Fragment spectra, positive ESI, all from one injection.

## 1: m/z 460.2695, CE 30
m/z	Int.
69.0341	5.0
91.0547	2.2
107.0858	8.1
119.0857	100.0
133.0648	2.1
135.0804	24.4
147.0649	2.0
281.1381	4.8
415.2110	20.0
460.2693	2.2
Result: Ranked ion formulas (unconfirmed): C26H38NO6+ (score 0.81, explains 78%). Under C26H38NO6+: assigned ions: 135.0804 C9H11O+, 119.0857 C9H11+, 107.0858 C8H11+, 69.0341 C4H5O+. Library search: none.

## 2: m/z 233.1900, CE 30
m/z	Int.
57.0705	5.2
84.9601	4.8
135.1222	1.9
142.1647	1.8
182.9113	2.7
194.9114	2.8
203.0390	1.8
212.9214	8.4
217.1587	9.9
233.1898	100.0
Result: Best ion formula, uncertain: C16H25O+. This spectrum alone may not be enough to confirm it.

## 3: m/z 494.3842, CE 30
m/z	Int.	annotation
70.0657	7.0	C4H8N+
77.9590	4.0
88.0761	9.1	C4H10NO+
102.0916	5.0	C5H12NO+
165.8606	4.0
200.2009	60.9	C12H26NO+
209.1056	4.3
259.2126	4.5
265.1423	4.9
298.1808	4.3
321.2051	12.9
329.2683	6.1
426.0552	3.9
494.3840	100.0	C29H52NO5+ precursor
Result: C29H52NO5+; most likely C29H51NO5 as [M+H]+. No structure assigned. (p = 0.71).

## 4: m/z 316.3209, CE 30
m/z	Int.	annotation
56.9955	1.0
70.0657	3.3	C4H8N+
71.0863	2.0	C5H11+
88.0762	6.6	C4H10NO+
102.0917	2.2	C5H12NO+
106.0866	4.3	C4H12NO2+
109.9287	1.0
227.2800	1.2
248.0022	1.0
298.3105	3.9	C19H40NO+ (loss of H2O)
316.3207	100.0	C19H42NO2+ precursor
Result: [M+H]+ of C19H41NO2; a weak lead is 2-[2-hydroxyethyl(pentadecyl)amino]ethanol, CCCCCCCCCCCCCCCN(CCO)CCO or something close to it. (p = 0.50).
Chance of each structure: 2-[2-hydroxyethyl(pentadecyl)amino]ethanol, CCCCCCCCCCCCCCCN(CCO)CCO as [M+H]+ (50%); FA 19:0, CCCCCCCCCCCCCCCCCCC(=O)O as [M+NH4]+ (4%); none of these (46%)

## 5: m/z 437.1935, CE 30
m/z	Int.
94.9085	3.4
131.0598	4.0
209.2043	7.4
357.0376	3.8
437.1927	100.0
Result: Composition C24H30NaO6+; not identified further. This scan alone may not settle the call.

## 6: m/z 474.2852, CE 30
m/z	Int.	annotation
69.0341	6.0	C4H5O+
91.0548	3.1
105.0702	8.7	C8H9+
107.0859	9.1	C8H11+
119.0857	83.6	C9H11+
129.0547	5.7	C6H9O3+
133.1012	100.0	C10H13+
135.0804	22.4	C9H11O+
149.0961	25.7	C10H13O+
209.2013	4.6
281.1380	3.9
295.1534	3.8
429.2273	35.6
474.2851	10.4	C27H40NO6+ precursor
Result: Best ion formula, uncertain: C27H40NO6+. (p = 0.81).

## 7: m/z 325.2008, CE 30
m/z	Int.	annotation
57.0706	15.8	C4H9+
61.9451	7.9
72.9513	7.4
130.9565	8.2
153.0545	15.3	C8H9O3+
168.9978	8.3
178.9077	8.7
184.8883	10.0
209.1171	100.0	C12H17O3+
237.1118	80.3
269.1387	22.7	C14H21O5+ (loss of C4H8)
276.0831	9.6
293.1745	13.4
325.1999	19.0	C18H29O5+ precursor
Result: C18H29O5+; most likely C18H28O5 as [M+H]+. No structure assigned. (p = 0.80).

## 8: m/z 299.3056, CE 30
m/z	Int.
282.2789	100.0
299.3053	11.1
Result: Composition C18H39N2O+; not identified further.

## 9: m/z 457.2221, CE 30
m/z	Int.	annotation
91.0546	2.9
119.0856	100.0	C9H11+
457.2213	2.5	C26H33O7+ precursor
Result: Best ion formula, uncertain: C26H33O7+. (p = 0.81).

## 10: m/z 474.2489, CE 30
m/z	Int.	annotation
102.1066	4.0
119.0857	100.0	C9H11+
186.0337	4.0
209.2037	9.0
275.8356	5.0
319.3320	4.3
457.2208	18.0
Result: Best ion formula, uncertain: C26H36NO7+. This ion alone may not settle the call. (p = 0.80).

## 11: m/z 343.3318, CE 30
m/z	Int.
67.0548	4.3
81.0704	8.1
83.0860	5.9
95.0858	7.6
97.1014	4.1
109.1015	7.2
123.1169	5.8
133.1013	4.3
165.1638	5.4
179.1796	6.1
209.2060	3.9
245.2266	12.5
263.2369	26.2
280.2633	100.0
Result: Fragments with one fitting formula: 123.1169 C9H15+, 109.1015 C8H13+, 95.0858 C7H11+, 83.0860 C6H11+, 81.0704 C6H9+. No formula scored well. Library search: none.

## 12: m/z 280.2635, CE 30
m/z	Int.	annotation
55.0550	39.6	C4H7+
57.0706	29.4	C4H9+
67.0549	58.3	C5H7+
69.0705	72.6	C5H9+
81.0705	95.4	C6H9+
83.0861	66.3	C6H11+
95.0860	100.0	C7H11+
97.1016	43.4	C7H13+
109.1015	65.1	C8H13+
123.1169	35.0	C9H15+
133.1013	34.9	C10H13+
245.2263	86.0	C18H29+ (loss of H2O + NH3)
263.2368	97.8	C18H31O+ (loss of NH3)
280.2633	97.6	C18H34NO+ precursor
Result: Tentatively the lipid FA 18:2 amide (C18H33NO, [M+H]+). (p = 0.66).

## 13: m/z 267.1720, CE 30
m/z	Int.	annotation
57.0705	2.9
98.9846	100.0	H4O4P+
116.9949	5.4
155.0465	5.5	C4H12O4P+
239.0437	2.4
Result: [M+H]+ of C12H27O4P; a weak lead is Tributyl phosphate, CCCCOP(=O)(OCCCC)OCCCC or something close to it. Likely class: Organic phosphoric acids and derivatives. (p = 0.60).
Chance of each structure for C12H27O4P [M+H]+: Tributyl phosphate, CCCCOP(=O)(OCCCC)OCCCC (46%); Triisobutyl phosphate, CC(C)COP(=O)(OCC(C)C)OCC(C)C (13%); none of these (41%)

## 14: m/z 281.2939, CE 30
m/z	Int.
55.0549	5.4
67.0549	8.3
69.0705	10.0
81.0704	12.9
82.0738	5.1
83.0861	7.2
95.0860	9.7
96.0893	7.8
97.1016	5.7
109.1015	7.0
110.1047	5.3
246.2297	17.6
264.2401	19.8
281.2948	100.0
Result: Fragments with one fitting formula: 109.1015 C8H13+, 97.1016 C7H13+, 95.0860 C7H11+, 83.0861 C6H11+, 81.0704 C6H9+, 69.0705 C5H9+, 67.0549 C5H7+. No formula scored well. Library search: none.

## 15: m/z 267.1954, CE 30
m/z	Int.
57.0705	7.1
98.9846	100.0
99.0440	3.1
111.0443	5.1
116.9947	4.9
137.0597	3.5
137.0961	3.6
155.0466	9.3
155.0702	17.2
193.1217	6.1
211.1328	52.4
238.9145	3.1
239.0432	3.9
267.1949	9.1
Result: Best ion formula, uncertain: C16H27O3+. This spectrum alone may not be enough to confirm it. Much of the strong signal is not assigned to this ion.

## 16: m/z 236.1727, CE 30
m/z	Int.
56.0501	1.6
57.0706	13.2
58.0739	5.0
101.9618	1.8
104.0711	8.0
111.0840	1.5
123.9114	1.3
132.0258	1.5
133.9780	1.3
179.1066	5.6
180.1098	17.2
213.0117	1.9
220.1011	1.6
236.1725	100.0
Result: Losses from the precursor: C4H8 to 180.1098. Fragments with one fitting formula: 56.0501 C3H6N+. No formula scored well. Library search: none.

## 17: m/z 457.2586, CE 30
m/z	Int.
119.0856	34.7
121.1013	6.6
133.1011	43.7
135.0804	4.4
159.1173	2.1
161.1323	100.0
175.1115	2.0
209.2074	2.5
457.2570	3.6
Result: Fragments with one fitting formula: 133.1011 C10H13+, 121.1013 C9H13+, 119.0856 C9H11+. No formula scored well. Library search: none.

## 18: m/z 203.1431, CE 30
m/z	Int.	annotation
58.9137	1.3
80.0169	1.0
100.9179	1.0
119.0856	2.1	C9H11+ (loss of C5H8O)
145.1010	1.4	C11H13+ (loss of C3H6O)
157.1013	4.6	C12H13+ (loss of C2H6O)
161.0960	1.2
161.1325	1.3	C12H17+ (loss of C2H2O)
170.1089	13.6	C13H14+•
185.1324	31.0	C14H17+ (loss of H2O)
194.7849	1.1
203.1430	100.0	C14H19O+ precursor
Result: C14H19O+; most likely C14H18O as [M+H]+. No structure assigned. (p = 0.71).

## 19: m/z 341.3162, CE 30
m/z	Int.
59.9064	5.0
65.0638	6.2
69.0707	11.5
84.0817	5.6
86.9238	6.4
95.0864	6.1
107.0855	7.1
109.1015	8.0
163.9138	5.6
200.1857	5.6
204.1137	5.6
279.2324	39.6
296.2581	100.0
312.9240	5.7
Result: Best ion formula, uncertain: C20H41N2O2+. This spectrum alone may not be enough to confirm it.

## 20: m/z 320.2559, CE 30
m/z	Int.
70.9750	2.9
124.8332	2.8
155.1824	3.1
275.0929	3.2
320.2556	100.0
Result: Composition C18H35NNaO2+; not identified further. This ion alone may not settle the call.

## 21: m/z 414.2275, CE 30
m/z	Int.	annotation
56.0292	6.1
107.0857	10.0	C8H11+
119.0856	100.0	C9H11+
130.1296	4.7
135.0803	14.1	C9H11O+
209.2073	7.7
216.2078	5.3
229.8344	4.9
234.7360	5.2
246.1631	4.9
329.0303	5.0
348.0522	4.8
397.2020	6.6	C24H29O5+ (loss of NH3)
Result: C24H32NO5+; most likely C24H28O5 as [M+NH4]+. No structure assigned. (p = 0.80).

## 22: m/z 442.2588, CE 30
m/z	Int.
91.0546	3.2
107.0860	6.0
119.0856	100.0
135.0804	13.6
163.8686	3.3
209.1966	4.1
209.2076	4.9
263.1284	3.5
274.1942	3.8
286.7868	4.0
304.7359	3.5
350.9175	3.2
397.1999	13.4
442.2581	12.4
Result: Ranked ion formulas (unconfirmed): C26H36NO5+ (score 0.67, explains 45%). Under C26H36NO5+: assigned ions: 135.0804 C9H11O+, 119.0856 C9H11+, 107.0860 C8H11+. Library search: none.

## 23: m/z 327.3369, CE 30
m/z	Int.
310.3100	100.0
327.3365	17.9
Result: Composition C20H43N2O+; not identified further.

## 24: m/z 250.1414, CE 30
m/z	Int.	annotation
77.0206	15.2
133.0570	13.3
151.1657	14.1
151.8722	14.0
160.1813	14.2
161.0962	21.6	C11H13O+ (loss of CH8NNaO2)
162.0994	21.4
199.8735	17.0
204.1360	97.0	C11H19NNaO+ (loss of CH2O2)
250.1410	100.0	C12H21NNaO3+ precursor
Result: C12H21NNaO3+; most likely C12H21NO3 as [M+Na]+. No structure assigned. Likely class: Carboxylic acids and derivatives. (p = 0.82).
Chance of each structure for C12H21NO3 [M+Na]+: C8-homoserine lactone, CCCCCCCC(=O)NC1CCOC1=O (15%); none of these (85%)

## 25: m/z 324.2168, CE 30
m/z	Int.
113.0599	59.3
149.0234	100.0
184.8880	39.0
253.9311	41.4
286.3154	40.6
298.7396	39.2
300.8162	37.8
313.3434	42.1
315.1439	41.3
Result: Best ion formula, uncertain: C18H30NO4+. Much of the strong signal is not assigned to this ion.

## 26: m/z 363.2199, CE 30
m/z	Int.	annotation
55.0185	14.5	C3H3O+
57.0706	54.2	C4H9+
71.0861	44.5	C5H11+
73.0290	100.0	C3H5O2+
77.0060	5.1	C2H5OS+
85.1017	28.3	C6H13+
99.1172	8.7	C7H15+
105.0008	85.7	C3H5O2S+
113.1326	5.7	C8H17+
123.0110	4.8	C3H7O3S+
169.1947	5.6	C12H25+
177.0214	22.9	C6H9O4S+
241.2160	12.2
363.2196	16.4	C18H35O5S+ precursor
Result: Best ion formula, uncertain: C18H35O5S+. (p = 0.80).
Chance of each structure for C18H34O5S [M+H]+: CCCCCCCCCCCCOC(=O)CCS(=O)CCC(=O)O (in silico) (17%); none of these (83%)

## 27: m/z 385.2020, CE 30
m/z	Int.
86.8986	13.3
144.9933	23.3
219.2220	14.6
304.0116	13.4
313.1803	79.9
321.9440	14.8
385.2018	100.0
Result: Best ion formula, uncertain: C18H34NaO5S+. This ion alone may not settle the call.

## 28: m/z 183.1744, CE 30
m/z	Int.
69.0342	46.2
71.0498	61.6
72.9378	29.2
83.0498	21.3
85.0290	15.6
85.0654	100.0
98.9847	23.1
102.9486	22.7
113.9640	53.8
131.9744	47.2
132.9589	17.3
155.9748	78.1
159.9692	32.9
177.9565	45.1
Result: C12H23O+; most likely C12H22O as [M+H]+. No structure assigned. Much of the strong signal is not assigned to this ion.

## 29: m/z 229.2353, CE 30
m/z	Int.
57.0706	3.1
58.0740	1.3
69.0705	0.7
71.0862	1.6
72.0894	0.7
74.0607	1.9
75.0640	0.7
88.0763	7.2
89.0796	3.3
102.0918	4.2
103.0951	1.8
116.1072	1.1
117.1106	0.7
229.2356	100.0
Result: No formula scored well. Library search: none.
